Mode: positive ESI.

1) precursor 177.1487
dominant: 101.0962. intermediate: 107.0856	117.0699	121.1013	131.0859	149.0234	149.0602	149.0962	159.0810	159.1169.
Ion C9H21O3+, likely [M+H]+ of C9H20O3; structure open. Elutes at 5.6 min.

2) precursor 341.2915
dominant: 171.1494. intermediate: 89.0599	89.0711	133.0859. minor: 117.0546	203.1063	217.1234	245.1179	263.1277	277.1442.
Best ion formula, uncertain: C18H37N4O2+. A better scan would help confirm this. Estimated probability 0.87. Elutes at 5.6 min.
Peaks: m/z 89.0711 C3H9N2O+; m/z 171.1494 C9H19N2O+

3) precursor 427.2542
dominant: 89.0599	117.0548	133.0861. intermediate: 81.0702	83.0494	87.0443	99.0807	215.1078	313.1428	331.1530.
Ion C19H39O10+, likely [M+H]+ of C19H38O10; structure open. Estimated probability 0.88. Elutes at 5.6 min.
Peaks: m/z 81.0702 C6H9+; m/z 83.0494 C5H7O+; m/z 87.0443 C4H7O2+; m/z 89.0599 C4H9O2+; m/z 99.0807 C6H11O+; m/z 117.0548 C5H9O3+; m/z 133.0861 C6H13O3+; m/z 215.1078 C14H15O2+

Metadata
Source given for the study: environmental samples
Instrument: Q Exactive
Preparation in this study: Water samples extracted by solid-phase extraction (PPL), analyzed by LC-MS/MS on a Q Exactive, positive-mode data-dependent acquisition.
Setting: coral reef, Moorea
Material: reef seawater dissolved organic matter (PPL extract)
Extract: solid-phase extraction (PPL)
Dataset: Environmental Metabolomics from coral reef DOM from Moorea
